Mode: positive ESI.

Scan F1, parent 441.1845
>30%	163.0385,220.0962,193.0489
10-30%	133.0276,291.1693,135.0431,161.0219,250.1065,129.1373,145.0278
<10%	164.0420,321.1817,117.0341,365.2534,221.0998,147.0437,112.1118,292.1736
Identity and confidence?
By mass alone: 129.1373 C7H17N2+. Ranked ion formulas (unconfirmed): C19H26N6NaO5+ (score 0.37, explains 94%). Eluted at 4.6 min.

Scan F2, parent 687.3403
>30%	687.3397 [C38H47N4O8+ precursor],541.3014,275.1752 [C16H23N2O2+],321.1807 [C17H25N2O4+],204.1013 [C12H14NO2+]
10-30%	147.0435 [C9H7O2+],542.3060,250.1065 [C13H16NO4+],495.2970,523.2921
<10%	193.0496,276.1789,322.1844,496.3003,205.1050,349.2622 [C24H33N2+],129.1385 [C7H17N2+],249.1236 [C13H17N2O3+]
What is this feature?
C38H47N4O8+; most likely C38H46N4O8 as [M+H]+. No structure assigned. (p = 0.90). Eluted at 4.1 min.

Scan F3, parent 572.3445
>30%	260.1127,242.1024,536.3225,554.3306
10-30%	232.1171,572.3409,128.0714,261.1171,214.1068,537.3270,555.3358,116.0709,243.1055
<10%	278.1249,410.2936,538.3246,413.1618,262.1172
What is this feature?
Losses from the precursor: H2O to 554.3306, 2 H2O to 536.3225. By mass alone: 116.0709 C5H10NO2+. Eluted at 5.1 min.

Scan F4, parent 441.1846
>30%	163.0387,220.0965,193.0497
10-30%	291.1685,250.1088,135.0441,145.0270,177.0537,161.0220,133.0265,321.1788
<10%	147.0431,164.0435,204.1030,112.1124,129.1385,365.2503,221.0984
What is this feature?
By mass alone: 129.1385 C7H17N2+, 112.1124 C7H14N+. Ranked ion formulas (unconfirmed): C19H26N6NaO5+ (score 0.34, explains 93%). Eluted at 4.5 min.

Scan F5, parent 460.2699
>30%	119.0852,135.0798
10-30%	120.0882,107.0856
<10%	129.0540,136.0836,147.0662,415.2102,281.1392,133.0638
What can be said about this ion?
By mass alone: 119.0852 C9H11+, 107.0856 C8H11+. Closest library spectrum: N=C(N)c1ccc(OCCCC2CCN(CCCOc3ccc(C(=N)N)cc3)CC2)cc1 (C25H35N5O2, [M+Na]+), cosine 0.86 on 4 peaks; too weak to name it. Eluted at 6.3 min.

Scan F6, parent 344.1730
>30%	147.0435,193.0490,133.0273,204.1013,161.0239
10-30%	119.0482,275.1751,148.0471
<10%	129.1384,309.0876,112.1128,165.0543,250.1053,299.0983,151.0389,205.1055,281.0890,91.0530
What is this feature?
By mass alone: 129.1384 C7H17N2+. Ranked ion formulas (unconfirmed): C15H27N3O4P+ (score 0.18, explains 83%). Eluted at 4.2 min.

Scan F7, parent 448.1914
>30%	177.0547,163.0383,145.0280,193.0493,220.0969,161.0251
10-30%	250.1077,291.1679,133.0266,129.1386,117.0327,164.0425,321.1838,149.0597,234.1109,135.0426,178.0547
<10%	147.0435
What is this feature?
By mass alone: 129.1386 C7H17N2+. Ranked ion formulas (unconfirmed): C18H30N3O10+ (score 0.11, explains 90%); C22H30N3O5S+ (score 0.08, explains 100%). Eluted at 4.8 min.

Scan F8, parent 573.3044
>30%	313.2732 [C19H37O3+]
10-30%	314.2734,155.0104 [C3H8O5P+]
<10%	173.0195 [C3H10O6P+],98.9838 [H4O4P+],335.0746 [C9H20O11P+]
What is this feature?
Probably LPI 16:0, C25H49O12P, as [M+H]+. (p = 0.90). Eluted at 6.8 min.

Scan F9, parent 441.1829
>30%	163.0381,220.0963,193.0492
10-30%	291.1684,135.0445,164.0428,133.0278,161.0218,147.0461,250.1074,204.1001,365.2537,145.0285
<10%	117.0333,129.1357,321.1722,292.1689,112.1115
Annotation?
Ranked ion formulas (unconfirmed): C24H26FN2O5+ (score 0.08, explains 87%). Eluted at 4.5 min.

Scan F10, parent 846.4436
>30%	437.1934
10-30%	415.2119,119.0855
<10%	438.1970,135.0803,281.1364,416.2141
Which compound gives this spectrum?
By mass alone: 135.0803 C9H11O+, 119.0855 C9H11+. Eluted at 6.3 min.

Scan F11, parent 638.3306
>30%	335.2581 [C21H35O3+],188.0914 [C8H14NO4+],554.2893 [C28H45NO8P+ (loss of CH8O4)]
10-30%	336.2619,152.0697 [C8H10NO2+],555.2908,536.2753 [C28H43NO7P+ (loss of CH10O5)],206.1012 [C8H16NO5+],122.0602 [C7H8NO+],602.3080 [C29H49NO10P+ (loss of 2 H2O)],294.0719 [C10H17NO7P+]
<10%	170.0814 [C8H12NO3+],220.0374,140.0698 [C7H10NO2+],189.0929,584.2965 [C29H47NO9P+ (loss of 3 H2O)],537.2834,620.3123
Identity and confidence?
Tentatively Hexosyl LPE 18:3, CCC=CCC=CCC=CCCCCCCCC(=O)OC(CO)COP(=O)(O)OCCNC1OC(CO)C(O)C(O)C1O or a related isomer (C29H52NO12P, [M+H]+). (p = 0.57). Eluted at 6.3 min.
Chance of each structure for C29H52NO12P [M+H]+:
0.19 Hexosyl LPE 18:3, CCC=CCC=CCC=CCCCCCCCC(=O)OC(CO)COP(=O)(O)OCCNC1OC(CO)C(O)C(O)C1O
0.07 CCC=CCC=CCC=CCCCCCCCC(=O)OCC(O)COP(=O)(O)OCCNCC1(O)OCC(O)C(O)C1O (in silico)
0.04 CCC=CCC=CCC=CCCCCCCCC(=O)OC(CO)COP(=O)(O)OCCNCC1(O)OCC(O)C(O)C1O (in silico)
0.70 not listed

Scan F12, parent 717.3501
>30%	717.3492 [C39H49N4O9+ precursor]
10-30%	305.1861 [C17H25N2O3+],234.1114 [C13H16NO3+],321.1806 [C17H25N2O4+],177.0544 [C10H9O3+],541.3016,571.3116,275.1747 [C16H23N2O2+],250.1075 [C13H16NO4+],204.1018 [C12H14NO2+],525.3065,147.0435 [C9H7O2+]
<10%	322.1860,553.3011,572.3157,523.2927,542.3052,306.1873
Which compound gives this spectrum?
C39H49N4O9+; most likely C39H48N4O9 as [M+H]+. No structure assigned. (p = 0.86). Eluted at 4.2 min.

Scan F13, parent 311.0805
>30%	156.0762 [C6H10N3O2+ (loss of C6H5NO2S)],156.0107 [C6H6NO2S+ (loss of C6H9N3O2)]
10-30%	108.0436 [C6H6NO+],311.0806 [C12H15N4O4S+ precursor],92.0497 [C6H6N+],245.1033 [C12H13N4O2+ (loss of H2O2S)]
<10%	154.0610 [C6H8N3O2+ (loss of C6H7NO2S)],218.0230 [C6H8N3O4S+ (loss of C6H7N)],155.0683,157.0799,173.0586,141.0545,127.0498,230.0772
Annotation?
Likely Sulfadimethoxine, COc1cc(NS(=O)(=O)c2ccc(N)cc2)nc(OC)n1 (C12H14N4O4S, [M+H]+). (p = 0.79). Eluted at 4.3 min.
Chance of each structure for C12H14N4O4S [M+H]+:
0.79 Sulfadimethoxine, COc1cc(NS(=O)(=O)c2ccc(N)cc2)nc(OC)n1
0.09 sulphamoprine, COc1cc(OC)nc(NS(=O)(=O)c2ccc(N)cc2)n1
0.05 Sulfadoxine, COc1ncnc(NS(=O)(=O)c2ccc(N)cc2)c1OC
0.07 not listed

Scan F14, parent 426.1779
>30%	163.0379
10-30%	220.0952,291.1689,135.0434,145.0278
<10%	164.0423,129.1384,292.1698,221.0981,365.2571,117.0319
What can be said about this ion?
By mass alone: 129.1384 C7H17N2+. Ranked ion formulas (unconfirmed): C21H24N5O5+ (score 0.16, explains 87%). Eluted at 4.5 min.

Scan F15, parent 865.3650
>30%	703.3347,704.3361
10-30%	719.3299,865.3647 [C47H53N4O12+ precursor],689.3181,705.3375,291.1701 [C16H23N2O3+],720.3319
<10%	557.2960,701.3160,541.2999,321.1820,685.3240,673.3290,527.2841,690.3204,511.2909,686.3225
What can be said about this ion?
Best ion formula, uncertain: C47H53N4O12+. (p = 0.54). Eluted at 4.7 min.

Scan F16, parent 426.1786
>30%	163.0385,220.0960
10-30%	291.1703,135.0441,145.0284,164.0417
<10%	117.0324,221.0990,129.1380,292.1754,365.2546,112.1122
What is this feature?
By mass alone: 129.1380 C7H17N2+. Ranked ion formulas (unconfirmed): C20H29ClN3O5+ (score 0.09, explains 90%). Eluted at 4.6 min.

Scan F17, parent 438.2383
>30%	163.0386 [C9H7O3+],147.0418 [C7H5N3O+•],204.1010 [C12H14NO2+]
10-30%	220.0976 [C15H12N2+•],193.0500 [C10H9O4+],291.1720,292.2029 [C18H28O3+•],161.0245,145.0310,133.0286 [C8H5O2+],438.2427,275.1783 [C21H23+ (loss of C4H9N3O4)]
<10%	250.1109,321.1784 [C17H25N2O4+ (loss of C8H7N)],129.1378 [C7H17N2+],112.1085,117.0362,135.0435 [C8H7O2+]
Best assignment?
[M+H]+ of C25H31N3O4; probably Dicoumaroyl Spermidine, O=C(C=Cc1ccc(O)cc1)NCCCCNCCCNC(=O)C=Cc1ccc(O)cc1 or a near isomer. (p = 0.73). Eluted at 4.8 min.
Chance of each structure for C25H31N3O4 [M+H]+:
0.41 Dicoumaroyl Spermidine, O=C(C=Cc1ccc(O)cc1)NCCCCNCCCNC(=O)C=Cc1ccc(O)cc1
0.04 O=C(C=Cc1ccccc1)NCCCCNCCCNC(=O)C=Cc1ccc(O)c(O)c1 (in silico)
0.03 NCCCNCCCCN(C(=O)C=Cc1ccc(O)cc1)C(=O)C=Cc1ccc(O)cc1
0.52 not listed

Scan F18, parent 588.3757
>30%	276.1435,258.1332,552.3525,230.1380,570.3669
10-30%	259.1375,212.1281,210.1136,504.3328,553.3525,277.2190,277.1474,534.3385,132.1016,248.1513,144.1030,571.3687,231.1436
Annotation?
Losses from the precursor: 2 H2O to 552.3525. Eluted at 5.5 min.

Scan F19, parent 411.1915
>30%	177.0540 [C10H9O3+ feruloyl acylium],147.0434 [C9H7O2+ coumaroyl acylium],145.0283 [C9H5O2+]
10-30%	178.0581
<10%	235.1435 [C13H19N2O2+ (loss of C10H8O3)],149.0606,265.1533 [C14H21N2O3+ (loss of C9H6O2)],119.0487 [C8H7O+],117.0326,218.1170
What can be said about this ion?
Likely COc1cc(C=CC(=O)NCCCCNC(=O)C=Cc2ccc(O)cc2)ccc1O (C23H26N2O5, [M+H]+). (p = 0.72). Eluted at 4.5 min.
Chance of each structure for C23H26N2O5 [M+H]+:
0.72 COc1cc(C=CC(=O)NCCCCNC(=O)C=Cc2ccc(O)cc2)ccc1O
0.04 Coumaroyl feruloylputrescine, COc1cc(C=CC(=O)N(CCCCN)C(=O)C=Cc2ccc(O)cc2)ccc1O
0.24 not listed

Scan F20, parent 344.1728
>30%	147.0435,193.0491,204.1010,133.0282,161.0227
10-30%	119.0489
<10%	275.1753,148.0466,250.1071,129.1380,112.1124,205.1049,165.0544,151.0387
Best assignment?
By mass alone: 129.1380 C7H17N2+, 112.1124 C7H14N+. Ranked ion formulas (unconfirmed): C15H27N3O4P+ (score 0.17, explains 90%). Eluted at 4.2 min.

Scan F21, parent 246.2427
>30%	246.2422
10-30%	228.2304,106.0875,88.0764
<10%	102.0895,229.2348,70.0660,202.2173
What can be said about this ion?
Ion formula C14H32NO2+; adduct and structure open. This scan alone may not settle the call. Eluted at 5.1 min.

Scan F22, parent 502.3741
>30%	247.2043 [C17H27O+],121.0633,291.2296,133.0858,165.0876,89.0599
10-30%	203.0540 [C8H11O6+],177.1110,359.2069 [C18H31O7+ (loss of C9H21N)],485.3458 [C27H49O7+ (loss of NH3)],209.1210,292.2321,147.0805 [C10H11O+]
Annotation?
Tentatively CCCCCCCCCc1ccc(OCCOCCOCCOCCOCCOCCO)cc1 or a related isomer (C27H48O7, [M+NH4]+). Likely class: Benzene and substituted derivatives. (p = 0.51). Eluted at 7.7 min.
Chance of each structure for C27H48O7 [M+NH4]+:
0.37 CCCCCCCCCc1ccc(OCCOCCOCCOCCOCCOCCO)cc1
0.29 CCCCCCC(C)(C)c1ccc(OCCOCCOCCOCCOCCOCCO)cc1
0.04 CCC(C)CCC(CC)c1ccc(OCCOCCOCCOCCOCCOCCO)cc1
0.30 not listed

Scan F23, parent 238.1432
>30%	178.1230 [C11H16NO+ (loss of C2H4O2)],148.0748 [C9H10NO+ (loss of C4H10O2)]
10-30%	136.1112 [C9H14N+ (loss of C4H6O3)],179.1238
<10%	109.0652 [C7H9O+ (loss of C6H11NO2)],119.0835,150.1324
What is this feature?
C13H20NO3+; most likely C13H19NO3 as [M+H]+. No structure assigned. (p = 0.89). Eluted at 5.4 min.

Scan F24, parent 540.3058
>30%	481.2318 [C23H39NaO7P+ (loss of C3H9N)]
10-30%	482.2359,104.1067 [C5H14NO+],540.3062 [C26H48NNaO7P+ precursor],146.9808 [C2H5NaO4P+]
<10%	335.2578 [C21H35O3+],483.2377
What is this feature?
C26H48NNaO7P+; most likely C26H48NO7P as [M+Na]+. No structure assigned. (p = 0.97). Eluted at 6.5 min.

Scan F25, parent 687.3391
>30%	687.3391 [C38H47N4O8+ precursor],275.1749 [C16H23N2O2+],204.1014 [C12H14NO2+],541.3024,321.1806 [C17H25N2O4+]
10-30%	147.0435 [C9H7O2+],250.1073 [C13H16NO4+],523.2926,495.2964,542.3057
<10%	276.1783,193.0495,322.1839,205.1049,249.1225 [C13H17N2O3+],129.1381 [C7H17N2+],496.2999,203.1177 [C12H15N2O+]
Annotation?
C38H47N4O8+; most likely C38H46N4O8 as [M+H]+. No structure assigned. (p = 0.90). Eluted at 4.2 min.

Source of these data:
Source given for the study: food metagenome
Instrument: maXis
Preparation in this study: Ethanol extraction of food samples; C18 reversed-phase UHPLC on a Bruker maXis Impact, positive-mode LC-MS/MS.
Food group: Pine_nuts_Pignolias
Material: pine nuts from club med salad
Method: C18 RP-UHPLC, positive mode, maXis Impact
Extract: ethanol
Study: GFOP - Food - Plate15 grain
Keywords: Global FoodOmics, GFOP, food, grain, metabolome, microbiome
MassIVE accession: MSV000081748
